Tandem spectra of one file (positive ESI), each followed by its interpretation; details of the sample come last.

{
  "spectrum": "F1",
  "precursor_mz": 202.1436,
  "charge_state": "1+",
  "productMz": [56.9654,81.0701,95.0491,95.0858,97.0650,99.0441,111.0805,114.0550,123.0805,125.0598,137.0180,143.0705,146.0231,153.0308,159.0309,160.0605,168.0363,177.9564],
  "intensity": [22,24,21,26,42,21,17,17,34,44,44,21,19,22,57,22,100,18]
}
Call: C10H20NO3+; most likely C10H16O3 as [M+NH4]+. No structure assigned. Much of the strong signal is not assigned to this ion. It comes off at 1.3 min.

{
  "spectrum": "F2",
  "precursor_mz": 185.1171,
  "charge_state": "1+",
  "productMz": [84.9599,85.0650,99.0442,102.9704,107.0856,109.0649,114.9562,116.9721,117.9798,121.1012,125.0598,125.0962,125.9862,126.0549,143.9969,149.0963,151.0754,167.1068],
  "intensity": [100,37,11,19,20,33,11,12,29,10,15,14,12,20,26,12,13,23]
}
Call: C10H17O3+; most likely C10H16O3 as [M+H]+. No structure assigned. Much of the strong signal is not assigned to this ion. It comes off at 1.3 min.

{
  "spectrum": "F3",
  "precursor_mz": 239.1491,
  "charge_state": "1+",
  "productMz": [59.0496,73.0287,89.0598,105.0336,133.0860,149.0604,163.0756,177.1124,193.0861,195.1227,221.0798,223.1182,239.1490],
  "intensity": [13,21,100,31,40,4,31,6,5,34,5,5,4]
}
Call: Likely pentaethylene glycol, OCCOCCOCCOCCOCCO (C10H22O6, [M+H]+). Class: Organooxygen compounds. It comes off at 1.4 min.
Fragment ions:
- 59.0496 C3H7O+
- 73.0287 C3H5O2+
- 89.0598 C4H9O2+ (piece *CCOCCO)
- 105.0336 C7H5O+
- 133.0860 C6H13O3+ (piece *CCOCCOCCO)
- 177.1124 C8H17O4+ (piece *CCOCCOCCOCCO)
- 195.1227 C8H19O5+
- 223.1182 C9H19O6+
- 239.1490 C10H23O6+ (precursor)
Chance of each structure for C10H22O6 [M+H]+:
- pentaethylene glycol, OCCOCCOCCOCCOCCO (0.84)
- not listed (0.16)

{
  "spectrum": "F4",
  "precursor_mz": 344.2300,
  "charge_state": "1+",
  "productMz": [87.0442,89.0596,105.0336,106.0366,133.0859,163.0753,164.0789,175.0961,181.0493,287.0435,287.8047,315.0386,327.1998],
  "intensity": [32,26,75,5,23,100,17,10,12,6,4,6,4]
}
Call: Likely heptaethylene glycol, OCCOCCOCCOCCOCCOCCOCCO (C14H30O8, [M+NH4]+). Class: Organooxygen compounds. It comes off at 1.4 min.
Fragment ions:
- 87.0442 C4H7O2+
- 89.0596 C4H9O2+ (piece *CCOCCO)
- 105.0336 C7H5O+
- 133.0859 C6H13O3+ (piece *CCOCCOCCO)
- 163.0753 C10H11O2+
- 175.0961 C8H15O4+
Chance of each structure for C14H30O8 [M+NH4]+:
- heptaethylene glycol, OCCOCCOCCOCCOCCOCCOCCO (0.73)
- not listed (0.27)

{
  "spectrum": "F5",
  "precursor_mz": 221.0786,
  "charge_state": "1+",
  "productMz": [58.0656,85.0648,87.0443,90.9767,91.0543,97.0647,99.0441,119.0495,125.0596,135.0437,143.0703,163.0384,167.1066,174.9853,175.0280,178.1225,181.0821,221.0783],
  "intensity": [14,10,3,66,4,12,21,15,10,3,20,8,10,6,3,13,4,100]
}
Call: Tentative composition C10H14NaO4+. This scan alone may not settle the call. It comes off at 1.4 min.

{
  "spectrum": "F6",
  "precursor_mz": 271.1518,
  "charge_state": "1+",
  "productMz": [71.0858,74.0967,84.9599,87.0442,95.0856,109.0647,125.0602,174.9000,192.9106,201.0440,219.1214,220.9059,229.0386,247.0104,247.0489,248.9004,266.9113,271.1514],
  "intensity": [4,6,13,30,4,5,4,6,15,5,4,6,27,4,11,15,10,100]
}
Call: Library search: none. No formula scored well. Low-mass fragments fit 95.0856 C7H11+, 87.0442 C4H7O2+, 74.0967 C4H12N+, 71.0858 C5H11+. It comes off at 1.4 min.

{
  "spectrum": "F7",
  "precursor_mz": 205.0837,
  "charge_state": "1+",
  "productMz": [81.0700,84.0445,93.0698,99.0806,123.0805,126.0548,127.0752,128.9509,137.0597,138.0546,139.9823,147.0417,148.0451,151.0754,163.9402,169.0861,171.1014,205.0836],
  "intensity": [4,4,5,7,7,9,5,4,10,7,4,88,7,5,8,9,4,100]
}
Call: Tentative composition C10H14NaO3+. It comes off at 1.4 min.
Fragment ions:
- 81.0700 C6H9+
- 93.0698 C7H9+
- 99.0806 C6H11O+
- 123.0805 C8H11O+
- 127.0752 C7H11O2+
- 137.0597 C8H9O2+
- 147.0417 C7H8NaO2+
- 151.0754 C9H11O2+
- 169.0861 C9H13O3+
- 205.0836 C10H14NaO3+ (precursor)
Chance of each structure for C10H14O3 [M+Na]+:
- 2,2,6-trimethyl-7,7a-dihydro-3aH-1,3-benzodioxol-4-one, CC1=CC(=O)C2OC(C)(C)OC2C1 (0.05)
- 2,2-dimethyl-4,4a,8,8a-tetrahydro-1,3-benzodioxin-5-one, CC1(C)OCC2C(=O)C=CCC2O1 (0.04)
- 2,2,3a-trimethyl-4,7a-dihydro-1,3-benzodioxol-5-one, CC1(C)OC2C=CC(=O)CC2(C)O1 (0.03)
- not listed (0.88)

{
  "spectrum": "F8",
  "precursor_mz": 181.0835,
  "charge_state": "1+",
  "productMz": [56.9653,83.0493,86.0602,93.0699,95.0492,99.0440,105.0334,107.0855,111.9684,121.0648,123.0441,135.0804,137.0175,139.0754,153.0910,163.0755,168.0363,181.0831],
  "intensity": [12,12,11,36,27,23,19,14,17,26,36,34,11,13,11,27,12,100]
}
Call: Tentative composition C8H14NaO3+. This scan alone may not settle the call. It comes off at 1.4 min.

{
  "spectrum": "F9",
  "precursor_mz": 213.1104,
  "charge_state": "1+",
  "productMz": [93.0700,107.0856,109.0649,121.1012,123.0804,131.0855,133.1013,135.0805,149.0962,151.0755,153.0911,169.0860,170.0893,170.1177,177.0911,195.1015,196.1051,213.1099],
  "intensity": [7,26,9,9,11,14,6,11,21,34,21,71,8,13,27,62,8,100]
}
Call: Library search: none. No formula scored well. Low-mass fragments fit 149.0962 C10H13O+, 135.0805 C9H11O+, 133.1013 C10H13+, 121.1012 C9H13+, 109.0649 C7H9O+, 107.0856 C8H11+, 93.0700 C7H9+. It comes off at 1.4 min.

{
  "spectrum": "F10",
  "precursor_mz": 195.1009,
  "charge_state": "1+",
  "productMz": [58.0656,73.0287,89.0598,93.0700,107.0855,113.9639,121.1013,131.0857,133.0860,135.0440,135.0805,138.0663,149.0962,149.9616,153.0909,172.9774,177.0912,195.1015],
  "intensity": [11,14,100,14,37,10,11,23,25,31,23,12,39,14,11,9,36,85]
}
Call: C11H15O3+; most likely C11H14O3 as [M+H]+. No structure assigned. It comes off at 1.4 min.
Fragment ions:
- 73.0287 C3H5O2+
- 93.0700 C7H9+
- 107.0855 C8H11+
- 121.1013 C9H13+
- 131.0857 C10H11+
- 135.0440 C8H7O2+
- 135.0805 C9H11O+
- 149.0962 C10H13O+
- 153.0909 C9H13O2+
- 177.0912 C11H13O2+
- 195.1015 C11H15O3+ (precursor)

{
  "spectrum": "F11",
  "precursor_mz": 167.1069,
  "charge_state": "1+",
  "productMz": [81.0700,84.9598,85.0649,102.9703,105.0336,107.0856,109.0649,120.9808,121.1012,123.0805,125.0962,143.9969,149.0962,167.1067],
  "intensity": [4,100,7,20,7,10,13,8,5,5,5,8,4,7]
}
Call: C10H15O2+; most likely C10H14O2 as [M+H]+. No structure assigned. Much of the strong signal is not assigned to this ion. It comes off at 1.4 min.

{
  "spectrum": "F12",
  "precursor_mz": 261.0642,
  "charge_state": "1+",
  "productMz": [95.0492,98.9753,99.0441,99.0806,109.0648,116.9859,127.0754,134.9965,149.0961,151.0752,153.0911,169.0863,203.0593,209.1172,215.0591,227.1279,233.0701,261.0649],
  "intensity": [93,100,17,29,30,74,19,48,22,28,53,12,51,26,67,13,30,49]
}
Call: Reads as calcium adduct ion (CaC9H17O6+). It comes off at 1.4 min.

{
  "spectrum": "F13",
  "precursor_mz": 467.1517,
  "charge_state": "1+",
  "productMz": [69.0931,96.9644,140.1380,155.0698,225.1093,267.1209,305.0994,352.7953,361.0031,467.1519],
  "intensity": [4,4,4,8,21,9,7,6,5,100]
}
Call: Tentative composition C20H28NaO11+. It comes off at 1.5 min.
Fragment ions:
- 155.0698 C8H11O3+
- 225.1093 C10H18NaO4+
- 267.1209 C12H20NaO5+
- 305.0994 C14H18NaO6+
- 467.1519 C20H28NaO11+ (precursor)

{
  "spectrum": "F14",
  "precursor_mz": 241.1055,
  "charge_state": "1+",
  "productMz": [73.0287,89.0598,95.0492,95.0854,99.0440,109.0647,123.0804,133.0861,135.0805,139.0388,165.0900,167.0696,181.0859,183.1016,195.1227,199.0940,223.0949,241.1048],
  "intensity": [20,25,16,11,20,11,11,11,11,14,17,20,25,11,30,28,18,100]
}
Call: Tentative composition C10H18NaO5+. This ion alone may not settle the call. It comes off at 1.5 min.
Fragment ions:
- 73.0287 C3H5O2+
- 89.0598 C4H9O2+
- 95.0492 C6H7O+
- 95.0854 C7H11+
- 99.0440 C5H7O2+
- 109.0647 C7H9O+
- 123.0804 C8H11O+
- 133.0861 C6H13O3+
- 135.0805 C9H11O+
- 139.0388 C7H7O3+
- 167.0696 C9H11O3+
- 181.0859 C10H13O3+
- 183.1016 C10H15O3+
- 199.0940 C8H16NaO4+
- 223.0949 C10H16NaO4+
- 241.1048 C10H18NaO5+ (precursor)

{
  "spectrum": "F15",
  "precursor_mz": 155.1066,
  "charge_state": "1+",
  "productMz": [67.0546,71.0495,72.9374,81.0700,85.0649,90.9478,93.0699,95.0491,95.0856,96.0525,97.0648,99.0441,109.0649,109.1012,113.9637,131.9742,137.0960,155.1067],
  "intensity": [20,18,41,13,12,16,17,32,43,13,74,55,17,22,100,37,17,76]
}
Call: C9H15O2+; most likely C9H14O2 as [M+H]+. No structure assigned. It comes off at 1.5 min.
Fragment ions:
- 67.0546 C5H7+
- 71.0495 C4H7O+
- 81.0700 C6H9+
- 85.0649 C5H9O+
- 93.0699 C7H9+
- 95.0491 C6H7O+
- 95.0856 C7H11+
- 97.0648 C6H9O+
- 99.0441 C5H7O2+
- 109.0649 C7H9O+
- 109.1012 C8H13+
- 137.0960 C9H13O+
- 155.1067 C9H15O2+ (precursor)

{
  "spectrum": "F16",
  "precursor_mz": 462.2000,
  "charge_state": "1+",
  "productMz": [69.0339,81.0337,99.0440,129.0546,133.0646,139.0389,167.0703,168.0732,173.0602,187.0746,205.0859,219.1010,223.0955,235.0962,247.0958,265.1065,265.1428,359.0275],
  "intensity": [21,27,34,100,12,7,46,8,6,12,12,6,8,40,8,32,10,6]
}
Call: C20H32NO11+; most likely C20H28O11 as [M+NH4]+. No structure assigned. It comes off at 1.5 min.
Fragment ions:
- 69.0339 C4H5O+
- 81.0337 C5H5O+
- 99.0440 C5H7O2+
- 129.0546 C6H9O3+
- 133.0646 C9H9O+
- 139.0389 C7H7O3+
- 167.0703 C9H11O3+
- 173.0602 C11H9O2+
- 187.0746 C12H11O2+
- 205.0859 C12H13O3+
- 219.1010 C13H15O3+
- 223.0955 C12H15O4+
- 235.0962 C13H15O4+
- 247.0958 C14H15O4+
- 265.1065 C14H17O5+
- 265.1428 C15H21O4+

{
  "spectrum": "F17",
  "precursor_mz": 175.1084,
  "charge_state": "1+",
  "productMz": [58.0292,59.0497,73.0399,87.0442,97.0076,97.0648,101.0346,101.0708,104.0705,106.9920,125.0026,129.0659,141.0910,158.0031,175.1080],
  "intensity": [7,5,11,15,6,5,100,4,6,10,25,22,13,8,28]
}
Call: C7H15N2O3+; most likely C7H14N2O3 as [M+H]+. No structure assigned. It comes off at 1.5 min.
Fragment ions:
- 58.0292 C2H4NO+
- 59.0497 C3H7O+
- 73.0399 C2H5N2O+
- 87.0442 C4H7O2+
- 97.0648 C6H9O+
- 101.0346 C3H5N2O2+
- 101.0708 C4H9N2O+
- 104.0705 C4H10NO2+
- 129.0659 C5H9N2O2+
- 175.1080 C7H15N2O3+ (precursor)
Chance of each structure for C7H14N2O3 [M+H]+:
- 4,5-diethoxyimidazolidin-2-one, CCOC1NC(=O)NC1OCC (0.34)
- not listed (0.66)

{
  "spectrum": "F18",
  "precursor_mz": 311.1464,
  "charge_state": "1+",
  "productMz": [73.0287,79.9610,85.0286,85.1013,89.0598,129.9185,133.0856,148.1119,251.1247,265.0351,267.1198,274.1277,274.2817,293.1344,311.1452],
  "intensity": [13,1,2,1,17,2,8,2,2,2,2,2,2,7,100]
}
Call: C14H24NaO6+; most likely C14H24O6 as [M+Na]+. No structure assigned. It comes off at 1.5 min.
Fragment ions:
- 73.0287 C3H5O2+
- 85.0286 C4H5O2+
- 85.1013 C6H13+
- 89.0598 C4H9O2+
- 133.0856 C6H13O3+
- 251.1247 C12H20NaO4+
- 267.1198 C12H20NaO5+
- 311.1452 C14H24NaO6+ (precursor)

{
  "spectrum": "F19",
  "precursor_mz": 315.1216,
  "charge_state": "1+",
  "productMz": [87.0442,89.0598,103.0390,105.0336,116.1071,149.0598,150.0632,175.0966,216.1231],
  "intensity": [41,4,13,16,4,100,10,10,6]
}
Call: Likely Diethylene glycol dibenzoate, O=C(OCCOCCOC(=O)c1ccccc1)c1ccccc1 (C18H18O5, [M+H]+). This scan alone may not settle the call. It comes off at 1.5 min.
Fragment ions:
- 87.0442 C4H7O2+
- 103.0390 C4H7O3+
- 105.0336 C7H5O+ benzoyl
- 149.0598 C9H9O2+ (piece *CCOC(=O)c1ccccc1)
Chance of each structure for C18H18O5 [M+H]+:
- Diethylene glycol dibenzoate, O=C(OCCOCCOC(=O)c1ccccc1)c1ccccc1 (0.74)
- not listed (0.26)

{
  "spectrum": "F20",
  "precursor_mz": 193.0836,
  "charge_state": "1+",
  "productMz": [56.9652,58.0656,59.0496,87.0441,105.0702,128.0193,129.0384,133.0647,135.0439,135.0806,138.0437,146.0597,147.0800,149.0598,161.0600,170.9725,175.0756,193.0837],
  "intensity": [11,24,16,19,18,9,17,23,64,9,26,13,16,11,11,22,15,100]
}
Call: Tentative composition C9H14NaO3+. The call may need more than this one scan. It comes off at 1.5 min.

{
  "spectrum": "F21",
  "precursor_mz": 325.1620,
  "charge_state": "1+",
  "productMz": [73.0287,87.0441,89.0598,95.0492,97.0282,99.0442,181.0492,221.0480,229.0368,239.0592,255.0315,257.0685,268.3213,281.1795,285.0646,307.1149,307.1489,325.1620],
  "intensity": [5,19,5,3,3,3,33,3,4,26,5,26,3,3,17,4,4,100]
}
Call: The ion is C15H26NaO6+. This scan alone may not settle the call. It comes off at 1.5 min.

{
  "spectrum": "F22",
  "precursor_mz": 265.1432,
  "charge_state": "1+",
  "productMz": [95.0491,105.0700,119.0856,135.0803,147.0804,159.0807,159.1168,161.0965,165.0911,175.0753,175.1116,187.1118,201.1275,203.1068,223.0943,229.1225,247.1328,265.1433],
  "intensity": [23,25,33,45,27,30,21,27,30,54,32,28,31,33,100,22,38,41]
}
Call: C15H21O4+; most likely C15H20O4 as [M+H]+. No structure assigned. It comes off at 1.5 min.
Fragment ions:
- 95.0491 C6H7O+
- 105.0700 C8H9+
- 119.0856 C9H11+
- 135.0803 C9H11O+
- 147.0804 C10H11O+
- 159.0807 C11H11O+
- 159.1168 C12H15+
- 161.0965 C11H13O+
- 165.0911 C10H13O2+
- 175.0753 C11H11O2+
- 175.1116 C12H15O+
- 187.1118 C13H15O+
- 201.1275 C14H17O+
- 203.1068 C13H15O2+
- 229.1225 C15H17O2+
- 247.1328 C15H19O3+
- 265.1433 C15H21O4+ (precursor)

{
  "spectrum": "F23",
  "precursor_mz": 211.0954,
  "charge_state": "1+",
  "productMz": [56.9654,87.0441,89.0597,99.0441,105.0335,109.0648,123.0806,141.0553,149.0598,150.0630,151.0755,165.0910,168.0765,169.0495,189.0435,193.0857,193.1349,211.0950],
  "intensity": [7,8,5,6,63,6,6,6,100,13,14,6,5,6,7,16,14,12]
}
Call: Tentatively 2-(2-Hydroxyethoxy)ethyl benzoate, O=C(OCCOCCO)c1ccccc1 (C11H14O4, [M+H]+). Class: Benzene and substituted derivatives. It comes off at 1.5 min.
Fragment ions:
- 87.0441 C4H7O2+
- 89.0597 C4H9O2+
- 99.0441 C5H7O2+
- 105.0335 C7H5O+
- 109.0648 C7H9O+
- 123.0806 C8H11O+
- 141.0553 C7H9O3+
- 149.0598 C9H9O2+
- 151.0755 C9H11O2+
- 165.0910 C10H13O2+
- 169.0495 C8H9O4+
- 193.0857 C11H13O3+
- 211.0950 C11H15O4+ (precursor)
Chance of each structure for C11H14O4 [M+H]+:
- 2-(2-Hydroxyethoxy)ethyl benzoate, O=C(OCCOCCO)c1ccccc1 (0.70)
- not listed (0.30)

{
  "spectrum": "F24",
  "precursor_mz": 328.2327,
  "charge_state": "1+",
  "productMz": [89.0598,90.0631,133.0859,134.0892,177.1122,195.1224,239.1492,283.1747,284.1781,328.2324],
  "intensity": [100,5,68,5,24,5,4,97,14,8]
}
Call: Tentatively CCOCCOCCOCCOCCOCCOCCO (C14H30O7, [M+NH4]+). Class: Organooxygen compounds. It comes off at 1.6 min.
Fragment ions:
- 89.0598 C4H9O2+
- 133.0859 C6H13O3+
- 177.1122 C8H17O4+
- 195.1224 C8H19O5+
- 239.1492 C10H23O6+
- 283.1747 C12H27O7+
- 328.2324 C14H34NO7+ (precursor)
Chance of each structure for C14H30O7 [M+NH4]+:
- CCOCCOCCOCCOCCOCCOCCO (0.63)
- not listed (0.37)

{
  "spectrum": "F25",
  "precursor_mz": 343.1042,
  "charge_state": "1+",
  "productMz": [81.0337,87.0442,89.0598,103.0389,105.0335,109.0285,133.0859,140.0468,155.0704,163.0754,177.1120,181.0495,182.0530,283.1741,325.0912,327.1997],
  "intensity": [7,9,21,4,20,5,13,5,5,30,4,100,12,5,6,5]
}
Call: Tentatively COc1cc(C(=O)OCC2OC(O)C(O)C(O)C2O)cc(OC)c1O or a related isomer (C15H20O10, [M+H-H2O]+). Class: Tannins. It comes off at 1.6 min.
Fragment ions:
- 81.0337 C5H5O+
- 87.0442 C4H7O2+
- 89.0598 C4H9O2+
- 103.0389 C4H7O3+
- 105.0335 C7H5O+
- 109.0285 C6H5O2+
- 133.0859 C6H13O3+
- 155.0704 C8H11O3+
- 163.0754 C10H11O2+
- 181.0495 C9H9O4+
- 325.0912 C15H17O8+
Chance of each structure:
- COc1cc(C(=O)OCC2OC(O)C(O)C(O)C2O)cc(OC)c1O as [M+H-H2O]+ (0.55)
- Benzoic acid + 1O, 2MeO, O-Hex, COc1cc(C(=O)OC2OC(CO)C(O)C(O)C2O)cc(OC)c1O as [M+H-H2O]+ (0.09)
- COc1cc2cc(OC)c1OC1OC(COC2=O)C(O)C(O)C1O as [M+H]+ (0.03)
- not listed (0.33)

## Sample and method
Species: Homo sapiens
MS platform: Q Exactive
Run details: material: oral cavity swab; method: C18 reverse phase, positive ESI, Q Exactive; extract: ethanol-water (9:1); time: day 2
